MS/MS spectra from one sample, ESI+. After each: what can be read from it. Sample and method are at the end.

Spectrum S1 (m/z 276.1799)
259.1150 57
241.1078 83
223.1327 27 C13H19O3+ loss of 2 H2O + NH3
223.0978 73
220.1087 22
205.1215 15 C13H17O2+ loss of H9NO3
195.1024 69 C11H15O3+ loss of C2H11NO2
181.0868 36 C10H13O3+ loss of C3H13NO2
177.0909 24 C11H13O2+ loss of C2H13NO3
176.1187 65 C12H16O+•
174.1035 52 C12H14O+•
172.0971 100 C8H14NO3+ loss of C5H12O2
157.0850 16 C8H13O3+ loss of C5H13NO2
153.0910 18
145.1022 18 C11H13+ loss of C2H13NO5
137.0599 16 C8H9O2+ loss of C5H17NO3
131.0858 21 C10H11+ loss of C3H15NO5
125.0599 18 C7H9O2+ loss of C6H17NO3
123.0809 23
123.0437 15 C7H7O2+ loss of C6H19NO3
118.1567 15
109.0648 24 C7H9O+ loss of C6H17NO4
99.0803 28 C6H11O+ loss of C7H15NO4
99.0441 60 C5H7O2+ loss of C8H19NO3
97.0648 23 C6H9O+ loss of C7H17NO4
95.0491 31 C6H7O+ loss of C7H19NO4
87.0444 66 C4H7O2+ loss of C9H19NO3
83.0492 23 C5H7O+ loss of C8H19NO4
71.0494 20 C4H7O+
69.0705 15 C5H9+
67.0550 13 C5H7+
Interpretation: Ion formula probably C13H26NO5+. This ion alone may not settle the call. Estimated probability 0.64. It comes off at 1.3 min.

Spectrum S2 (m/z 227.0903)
227.0899 100 precursor
209.1543 12
209.1176 14
208.1036 13
193.0869 18
191.1064 20
183.1017 50 C10H15O3+ loss of CO2
183.0310 12
181.0863 17 C10H13O3+ loss of CH2O2
177.0552 15 C10H9O3+ loss of CH6O2
167.1071 12
167.0702 20 C9H11O3+ loss of C2H4O2
165.0911 37 C10H13O2+ loss of CH2O3
151.1114 19
151.0752 48 C9H11O2+ loss of C2H4O3
149.0966 30 C10H13O+ loss of CH2O4
149.0595 21 C9H9O2+ loss of C2H6O3
139.0391 13 C7H7O3+ loss of C4H8O2
127.0756 17 C7H11O2+ loss of C4H4O3
126.0550 16
125.0599 25 C7H9O2+ loss of C4H6O3
123.0805 25
121.1012 15
121.0646 19 C8H9O+ loss of C3H6O4
111.0806 15 C7H11O+ loss of C4H4O4
109.1013 22 C8H13+ loss of C3H2O5
109.0649 57 C7H9O+ loss of C4H6O4
107.0856 13 C8H11+ loss of C3H4O5
101.0599 13 C5H9O2+ loss of C6H6O3
99.0442 21 C5H7O2+ loss of C6H8O3
95.0855 13 C7H11+ loss of C4H4O5
95.0491 25 C6H7O+ loss of C5H8O4
93.0700 20 C7H9+ loss of C4H6O5
85.0649 12 C5H9O+ loss of C6H6O4
83.0494 12 C5H7O+ loss of C6H8O4
81.0700 19 C6H9+ loss of C5H6O5
Interpretation: C11H15O5+; most likely C11H14O5 as [M+H]+. No structure assigned. This scan alone may not settle the call. Estimated probability 0.85. It comes off at 1.4 min.

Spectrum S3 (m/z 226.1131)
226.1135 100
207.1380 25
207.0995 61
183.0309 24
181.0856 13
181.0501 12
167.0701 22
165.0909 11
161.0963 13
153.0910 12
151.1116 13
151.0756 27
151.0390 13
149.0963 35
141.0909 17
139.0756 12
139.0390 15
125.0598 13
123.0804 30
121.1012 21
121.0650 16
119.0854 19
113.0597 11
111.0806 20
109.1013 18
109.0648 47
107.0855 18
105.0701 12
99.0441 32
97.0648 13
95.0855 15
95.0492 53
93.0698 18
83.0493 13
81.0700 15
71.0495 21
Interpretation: Unknown. It comes off at 1.4 min.

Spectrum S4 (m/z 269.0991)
269.0994 100 precursor
251.1268 1
251.0904 2 C11H16NaO5+ loss of H2O
250.1093 1
237.0390 1
223.0967 1
209.0823 1 C11H13O4+ loss of H5NaO2
191.0715 1 C11H11O3+ loss of H7NaO3
189.0926 1
177.0551 1 C10H9O3+ loss of CH9NaO3
167.0700 1 C9H11O3+ loss of C2H7NaO3
153.0910 1 C9H13O2+ loss of C2H5NaO4
149.0598 1 C9H9O2+ loss of C2H9NaO4
139.0753 1 C8H11O2+ loss of C3H7NaO4
139.0387 1 C7H7O3+ loss of C4H11NaO3
137.0798 1
135.0799 1 C9H11O+ loss of C2H7NaO5
133.1022 1 C10H13+ loss of CH5NaO6
125.0602 1 C7H9O2+ loss of C4H9NaO4
123.0808 1
123.0447 1 C7H7O2+ loss of C4H11NaO4
113.9637 1
111.0439 1 C6H7O2+ loss of C5H11NaO4
109.0645 2 C7H9O+ loss of C4H9NaO5
107.0860 1 C8H11+ loss of C3H7NaO6
101.0592 3 C5H9O2+ loss of C6H9NaO4
99.0443 2 C5H7O2+ loss of C6H11NaO4
95.0854 1 C7H11+ loss of C4H7NaO6
95.0491 1 C6H7O+ loss of C5H11NaO5
93.0698 1 C7H9+ loss of C4H9NaO6
87.0442 1 C4H7O2+ loss of C7H11NaO4
81.0702 1 C6H9+ loss of C5H9NaO6
57.0342 1 C3H5O+
Interpretation: Ion formula probably C11H18NaO6+. Estimated probability 0.60. It comes off at 1.4 min.

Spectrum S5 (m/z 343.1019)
325.0916 6 C15H17O8+ loss of H2O
263.1491 3
263.0909 3
199.0601 4 C9H11O5+ loss of C6H8O4
191.0704 5 C11H11O3+ loss of C4H8O6
182.0529 10
181.0497 100 C9H9O4+ loss of C6H10O5
175.0967 7 C8H15O4+ loss of C7H4O5
164.0793 3
163.0755 30 C10H11O2+ loss of C5H8O7
155.0704 6 C8H11O3+ loss of C7H8O6
140.0469 5
109.0286 5 C6H5O2+
105.0336 20 C7H5O+
97.0285 3
87.0442 17 C4H7O2+
85.0287 4 C4H5O2+
81.0337 8 C5H5O+
69.0339 4
Interpretation: [M+H-H2O]+ of C15H20O10; a weak lead is COc1cc(C(=O)OCC2OC(O)C(O)C(O)C2O)cc(OC)c1O or something close to it. Likely class: Tannins. Estimated probability 0.55. It comes off at 1.4 min.
Ranked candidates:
COc1cc(C(=O)OCC2OC(O)C(O)C(O)C2O)cc(OC)c1O as [M+H-H2O]+ 0.55
Benzoic acid + 1O, 2MeO, O-Hex, COc1cc(C(=O)OC2OC(CO)C(O)C(O)C2O)cc(OC)c1O as [M+H-H2O]+ 0.09
COc1cc2cc(OC)c1OC1OC(COC2=O)C(O)C(O)C1O as [M+H]+ 0.03
other 0.33

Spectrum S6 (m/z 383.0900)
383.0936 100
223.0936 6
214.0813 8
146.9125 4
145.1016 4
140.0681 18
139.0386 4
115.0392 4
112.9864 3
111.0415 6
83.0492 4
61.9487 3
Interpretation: Small ions: 145.1016 C11H13+, 115.0392 C5H7O3+. It comes off at 1.4 min.

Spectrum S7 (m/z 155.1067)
155.1067 93 precursor
140.0467 10
140.0342 29
139.0754 6 C8H11O2+ loss of CH4
137.0963 27 C9H13O+ loss of H2O
137.0604 6
131.9743 16
127.0390 19
119.0856 9 C9H11+ loss of 2 H2O
113.9637 33
112.0395 10
111.0806 27 C7H11O+ loss of C2H4O
109.1013 33 C8H13+ loss of CH2O2
109.0648 26 C7H9O+ loss of C2H6O
107.0855 6 C8H11+ loss of CH4O2
99.0441 100 C5H7O2+ loss of C4H8
98.0681 7
97.0649 88 C6H9O+ loss of C3H6O
96.0524 9
95.0856 57 C7H11+ loss of C2H4O2
95.0492 42 C6H7O+ loss of C3H8O
94.0734 6
93.0699 29 C7H9+ loss of C2H6O2
91.0544 7 C7H7+ loss of C2H8O2
90.9479 6
85.0649 17 C5H9O+ loss of C4H6O
83.0857 12 C6H11+ loss of C3H4O2
81.0701 17 C6H9+ loss of C3H6O2
79.0544 10 C6H7+ loss of C3H8O2
72.9374 18
71.0495 36 C4H7O+ loss of C5H8O
69.0703 14 C5H9+ loss of C4H6O2
67.0546 28 C5H7+ loss of C4H8O2
58.0655 5
56.9653 7
55.0548 8 C4H7+ loss of C5H8O2
Interpretation: C9H15O2+; most likely C9H14O2 as [M+H]+. No structure assigned. Estimated probability 0.82. It comes off at 1.4 min.

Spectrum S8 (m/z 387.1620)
387.1620 100 precursor
369.1509 3 C16H26NaO8+ loss of H2O
355.1414 1
321.0994 1
290.3089 1
207.0995 20 C10H16NaO3+ loss of C6H12O6
203.0522 24 C6H12NaO6+ loss of C10H16O3
181.0498 2 C9H9O4+
163.0749 2 C10H11O2+
147.0436 2 C9H7O2+
140.0680 2
139.0394 10 C7H7O3+
137.0962 1 C9H13O+
123.0438 6 C7H7O2+
118.0865 13
91.0513 1
87.0441 1 C4H7O2+
84.0811 2
50.9903 1
Interpretation: C16H28NaO9+; most likely C16H28O9 as [M+Na]+. No structure assigned. This scan alone may not settle the call. Estimated probability 0.73. It comes off at 1.4 min.

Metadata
Species: Homo sapiens
Mass spectrometer: Q Exactive
Method: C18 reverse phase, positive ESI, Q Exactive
Material: arm skin swab
Extract: ethanol-water (9:1)
Time: day 0
